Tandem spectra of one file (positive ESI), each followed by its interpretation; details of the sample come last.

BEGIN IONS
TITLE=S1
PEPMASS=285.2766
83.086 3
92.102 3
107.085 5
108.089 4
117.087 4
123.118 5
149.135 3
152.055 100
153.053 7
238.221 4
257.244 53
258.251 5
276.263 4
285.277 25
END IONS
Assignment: Composition C18H37O2+; not identified further. A better scan would help confirm this. Much of the strong signal is not assigned to this ion. It comes off at 1.0 min.

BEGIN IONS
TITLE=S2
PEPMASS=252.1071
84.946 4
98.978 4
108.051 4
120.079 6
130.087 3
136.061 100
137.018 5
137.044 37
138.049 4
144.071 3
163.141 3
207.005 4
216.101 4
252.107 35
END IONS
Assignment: C10H14N5O3+; most likely C10H13N5O3 as [M+H]+. No structure assigned. (p = 0.86). It comes off at 1.0 min.
Ranked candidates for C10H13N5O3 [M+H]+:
cordycepin, Nc1ncnc2c1ncn2C1OC(CO)CC1O 35%
5'-deoxyadenosine, CC1OC(n2cnc3c(N)ncnc32)C(O)C1O 6%
none of these 59%
Annotated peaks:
120.079 = C8H10N+
136.061 = C5H6N5+
137.044 = C5H5N4O+
252.107 = precursor

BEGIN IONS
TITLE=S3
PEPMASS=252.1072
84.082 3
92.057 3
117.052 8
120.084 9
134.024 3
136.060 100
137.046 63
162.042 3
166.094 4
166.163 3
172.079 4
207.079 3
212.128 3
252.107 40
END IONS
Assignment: Tentatively Deoxyadenosine, Nc1ncnc2c1ncn2C1CC(O)C(CO)O1 (C10H13N5O3, [M+H]+). (p = 0.57). It comes off at 1.1 min.
Ranked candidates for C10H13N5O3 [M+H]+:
Deoxyadenosine, Nc1ncnc2c1ncn2C1CC(O)C(CO)O1 57%
5'-deoxyadenosine, CC1OC(n2cnc3c(N)ncnc32)C(O)C1O 4%
cordycepin, Nc1ncnc2c1ncn2C1OC(CO)CC1O 4%
none of these 35%
Annotated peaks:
136.060 = C5H6N5+
252.107 = precursor

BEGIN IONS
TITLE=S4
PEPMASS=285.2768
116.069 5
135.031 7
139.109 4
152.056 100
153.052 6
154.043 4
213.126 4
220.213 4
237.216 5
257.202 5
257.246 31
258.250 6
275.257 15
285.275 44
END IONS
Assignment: Composition C18H37O2+; not identified further. A better scan would help confirm this. Much of the strong signal is not assigned to this ion. It comes off at 1.1 min.

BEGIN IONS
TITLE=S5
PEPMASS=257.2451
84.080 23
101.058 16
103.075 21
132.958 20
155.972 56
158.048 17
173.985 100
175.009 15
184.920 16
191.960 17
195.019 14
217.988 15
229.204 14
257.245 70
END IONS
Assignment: No formula scored well. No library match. It comes off at 1.1 min.

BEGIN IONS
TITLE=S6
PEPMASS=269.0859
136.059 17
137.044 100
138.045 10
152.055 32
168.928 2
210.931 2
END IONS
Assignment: [M+H]+ of C10H12N4O5, probably Inosine, O=c1nc[nH]c2c1ncn2C1OC(CO)C(O)C1O. Likely class: Purine nucleosides. (p = 0.87). It comes off at 1.1 min.
Ranked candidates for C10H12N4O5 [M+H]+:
Inosine, O=c1nc[nH]c2c1ncn2C1OC(CO)C(O)C1O 87%
none of these 13%
Annotated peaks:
136.059 = C4H10NO4+
137.044 = C5H5N4O+ (piece *n1cnc2c(=O)nc[nH]c21)
152.055 = C4H10NO5+

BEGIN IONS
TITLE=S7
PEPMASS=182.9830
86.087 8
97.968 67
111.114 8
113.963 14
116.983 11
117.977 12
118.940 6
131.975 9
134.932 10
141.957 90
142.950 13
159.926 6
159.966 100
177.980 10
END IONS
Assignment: Likely inorganic or metal-containing ion. (p = 0.80). It comes off at 1.1 min.

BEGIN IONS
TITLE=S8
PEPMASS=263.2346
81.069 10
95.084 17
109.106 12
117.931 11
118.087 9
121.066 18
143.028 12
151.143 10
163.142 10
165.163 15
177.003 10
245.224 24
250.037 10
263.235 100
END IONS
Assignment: Ion formula probably C18H31O+. It comes off at 1.1 min.

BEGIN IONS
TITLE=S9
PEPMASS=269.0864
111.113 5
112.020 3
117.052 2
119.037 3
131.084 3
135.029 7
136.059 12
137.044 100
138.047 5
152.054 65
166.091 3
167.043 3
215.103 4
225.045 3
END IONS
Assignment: [M+H]+ of C10H12N4O5, probably Inosine, O=c1nc[nH]c2c1ncn2C1OC(CO)C(O)C1O. Likely class: Purine nucleosides. (p = 0.77). It comes off at 1.1 min.
Ranked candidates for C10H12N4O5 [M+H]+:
Inosine, O=c1nc[nH]c2c1ncn2C1OC(CO)C(O)C1O 77%
Allopurinol riboside, OCC1OC(n2ncc3c(O)ncnc32)C(O)C1O 4%
none of these 19%
Annotated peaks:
136.059 = C4H10NO4+
152.054 = C4H10NO5+

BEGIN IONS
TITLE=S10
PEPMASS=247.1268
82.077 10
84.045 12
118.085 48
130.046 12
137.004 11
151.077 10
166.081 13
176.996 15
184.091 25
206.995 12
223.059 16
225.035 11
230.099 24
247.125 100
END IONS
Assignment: Composition C10H19N2O5+; not identified further. A better scan would help confirm this. It comes off at 1.1 min.

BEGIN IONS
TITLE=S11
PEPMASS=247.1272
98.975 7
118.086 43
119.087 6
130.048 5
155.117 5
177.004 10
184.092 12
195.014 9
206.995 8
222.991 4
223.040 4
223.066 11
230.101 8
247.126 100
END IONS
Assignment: Ion formula probably C10H19N2O5+. It comes off at 1.2 min.

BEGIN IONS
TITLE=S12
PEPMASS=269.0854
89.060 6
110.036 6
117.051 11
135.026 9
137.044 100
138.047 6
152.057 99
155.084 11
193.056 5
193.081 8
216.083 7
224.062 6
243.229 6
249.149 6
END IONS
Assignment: Ion formula probably C10H13N4O5+. (p = 0.86). It comes off at 1.2 min.
Ranked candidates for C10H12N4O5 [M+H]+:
Allopurinol riboside, OCC1OC(n2ncc3c(O)ncnc32)C(O)C1O 14%
Inosine, O=c1nc[nH]c2c1ncn2C1OC(CO)C(O)C1O 8%
none of these 78%
Annotated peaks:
89.060 = C4H9O2+
137.044 = C5H5N4O+
193.056 = C4H9N4O5+

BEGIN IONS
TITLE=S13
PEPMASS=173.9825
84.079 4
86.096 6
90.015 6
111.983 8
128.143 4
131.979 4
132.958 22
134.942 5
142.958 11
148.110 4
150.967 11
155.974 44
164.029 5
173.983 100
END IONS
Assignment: No formula scored well. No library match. It comes off at 1.2 min.

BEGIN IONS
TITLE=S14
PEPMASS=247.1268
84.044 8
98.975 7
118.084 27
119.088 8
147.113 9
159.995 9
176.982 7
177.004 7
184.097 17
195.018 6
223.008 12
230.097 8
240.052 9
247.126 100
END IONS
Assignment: Composition C10H19N2O5+; not identified further. A better scan would help confirm this. It comes off at 1.2 min.

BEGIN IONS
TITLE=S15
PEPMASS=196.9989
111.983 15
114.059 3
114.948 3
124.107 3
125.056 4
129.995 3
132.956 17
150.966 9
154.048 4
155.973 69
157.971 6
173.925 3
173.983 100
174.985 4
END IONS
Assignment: Likely inorganic or metal-containing ion. (p = 0.80). It comes off at 1.2 min.

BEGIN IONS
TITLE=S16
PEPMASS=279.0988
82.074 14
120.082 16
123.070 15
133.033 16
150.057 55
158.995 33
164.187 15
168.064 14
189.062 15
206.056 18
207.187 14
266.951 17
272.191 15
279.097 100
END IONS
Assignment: Composition C10H19N2O5S+; not identified further. A better scan would help confirm this. It comes off at 1.2 min.

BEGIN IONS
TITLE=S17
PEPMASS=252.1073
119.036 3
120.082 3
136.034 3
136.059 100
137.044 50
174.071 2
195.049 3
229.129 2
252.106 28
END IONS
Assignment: Tentatively Deoxyadenosine, Nc1ncnc2c1ncn2C1CC(O)C(CO)O1 (C10H13N5O3, [M+H]+). (p = 0.58). It comes off at 1.2 min.
Ranked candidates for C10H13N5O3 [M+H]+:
Deoxyadenosine, Nc1ncnc2c1ncn2C1CC(O)C(CO)O1 58%
5'-deoxyadenosine, CC1OC(n2cnc3c(N)ncnc32)C(O)C1O 4%
cordycepin, Nc1ncnc2c1ncn2C1OC(CO)CC1O 4%
none of these 34%
Annotated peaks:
136.059 = C5H6N5+
137.044 = C5H5N4O+
252.106 = precursor

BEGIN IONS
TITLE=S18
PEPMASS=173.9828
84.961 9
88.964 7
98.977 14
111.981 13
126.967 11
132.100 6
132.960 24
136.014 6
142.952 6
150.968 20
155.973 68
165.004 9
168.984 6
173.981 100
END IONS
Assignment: Likely inorganic or metal-containing ion. (p = 0.80). It comes off at 1.2 min.

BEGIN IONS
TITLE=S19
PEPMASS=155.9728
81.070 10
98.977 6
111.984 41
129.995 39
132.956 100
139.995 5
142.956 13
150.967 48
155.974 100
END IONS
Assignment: Likely inorganic or metal-containing ion. (p = 0.80). It comes off at 1.2 min.

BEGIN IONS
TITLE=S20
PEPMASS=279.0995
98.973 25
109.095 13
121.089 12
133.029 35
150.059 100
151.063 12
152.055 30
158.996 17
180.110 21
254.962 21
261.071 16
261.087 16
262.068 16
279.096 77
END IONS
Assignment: Ion formula probably C10H19N2O5S+. It comes off at 1.2 min.

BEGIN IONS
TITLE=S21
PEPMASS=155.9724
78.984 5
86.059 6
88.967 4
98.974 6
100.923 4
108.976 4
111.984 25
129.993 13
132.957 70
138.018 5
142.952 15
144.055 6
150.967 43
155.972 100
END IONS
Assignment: Likely inorganic or metal-containing ion. (p = 0.80). It comes off at 1.2 min.

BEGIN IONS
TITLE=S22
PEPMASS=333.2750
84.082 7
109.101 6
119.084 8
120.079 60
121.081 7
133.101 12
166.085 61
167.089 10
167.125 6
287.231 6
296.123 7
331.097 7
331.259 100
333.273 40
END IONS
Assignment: Fragments with one fitting formula: 133.101 C10H13+, 109.101 C8H13+, 84.082 C5H10N+. Formula candidates: C17H37N2O4+ (60% of fragment height). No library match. It comes off at 1.2 min.

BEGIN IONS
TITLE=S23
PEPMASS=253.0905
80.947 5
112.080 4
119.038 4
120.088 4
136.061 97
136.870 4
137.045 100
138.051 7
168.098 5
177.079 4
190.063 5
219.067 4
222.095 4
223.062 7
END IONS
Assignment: Tentatively Deoxyinosine, O=c1[nH]cnc2c1ncn2C1CC(O)C(CO)O1 (C10H12N4O4, [M+H]+). Likely class: Purine nucleosides. (p = 0.58). It comes off at 1.2 min.
Ranked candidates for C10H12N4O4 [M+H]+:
Deoxyinosine, O=c1[nH]cnc2c1ncn2C1CC(O)C(CO)O1 58%
none of these 42%
Annotated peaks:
136.061 = C4H10NO4+
137.045 = C5H5N4O+

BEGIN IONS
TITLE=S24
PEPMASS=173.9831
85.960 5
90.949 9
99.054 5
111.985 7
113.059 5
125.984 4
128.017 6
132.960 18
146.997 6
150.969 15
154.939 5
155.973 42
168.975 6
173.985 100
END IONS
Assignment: Ion formula probably C5H4NO4S+. A better scan would help confirm this. It comes off at 1.2 min.

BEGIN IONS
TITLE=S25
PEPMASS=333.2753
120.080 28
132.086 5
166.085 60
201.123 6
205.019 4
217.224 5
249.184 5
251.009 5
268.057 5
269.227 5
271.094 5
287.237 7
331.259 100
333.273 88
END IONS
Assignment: Formula candidates: C17H37N2O4+ (52% of fragment height). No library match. It comes off at 1.2 min.

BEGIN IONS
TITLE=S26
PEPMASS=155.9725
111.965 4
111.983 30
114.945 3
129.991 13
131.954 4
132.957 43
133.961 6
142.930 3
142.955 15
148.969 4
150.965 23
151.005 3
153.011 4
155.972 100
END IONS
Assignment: Likely inorganic or metal-containing ion. (p = 0.80). It comes off at 1.3 min.

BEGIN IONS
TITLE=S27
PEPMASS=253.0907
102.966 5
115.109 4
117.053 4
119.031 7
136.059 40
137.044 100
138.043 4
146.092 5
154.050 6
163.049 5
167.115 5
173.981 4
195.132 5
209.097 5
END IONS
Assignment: Tentatively Deoxyinosine, O=c1[nH]cnc2c1ncn2C1CC(O)C(CO)O1 (C10H12N4O4, [M+H]+). Likely class: Purine nucleosides. (p = 0.56). It comes off at 1.3 min.
Ranked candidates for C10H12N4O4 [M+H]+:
Deoxyinosine, O=c1[nH]cnc2c1ncn2C1CC(O)C(CO)O1 56%
none of these 44%
Annotated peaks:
117.053 = C5H9O3+
136.059 = C4H10NO4+
137.044 = C5H5N4O+
154.050 = C7H8NO3+
163.049 = C8H7N2O2+

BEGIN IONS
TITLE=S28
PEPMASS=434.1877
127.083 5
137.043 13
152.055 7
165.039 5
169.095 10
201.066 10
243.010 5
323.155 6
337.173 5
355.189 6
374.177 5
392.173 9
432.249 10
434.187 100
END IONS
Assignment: Losses from the precursor: C2H2O to 392.173. No formula scored well. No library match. It comes off at 1.3 min.

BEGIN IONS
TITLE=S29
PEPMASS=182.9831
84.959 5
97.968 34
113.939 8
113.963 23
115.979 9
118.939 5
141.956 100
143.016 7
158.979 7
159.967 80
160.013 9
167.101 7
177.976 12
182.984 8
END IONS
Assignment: Likely inorganic or metal-containing ion. (p = 0.80). It comes off at 1.3 min.

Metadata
Organism or sample type: Mus musculus
MS platform: maXis
Study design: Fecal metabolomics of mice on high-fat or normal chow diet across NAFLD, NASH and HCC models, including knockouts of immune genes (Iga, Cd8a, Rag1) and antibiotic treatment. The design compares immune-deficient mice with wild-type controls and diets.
Material: feces
Strain: C57Bl/6
Extract: ethanol-water (9:1)
Health: NASH,lean, adenomas
Method: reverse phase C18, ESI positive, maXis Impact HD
Treatment: normal chow diet
Time: 11 months
Antibiotics: none
Genotype: wild type
Data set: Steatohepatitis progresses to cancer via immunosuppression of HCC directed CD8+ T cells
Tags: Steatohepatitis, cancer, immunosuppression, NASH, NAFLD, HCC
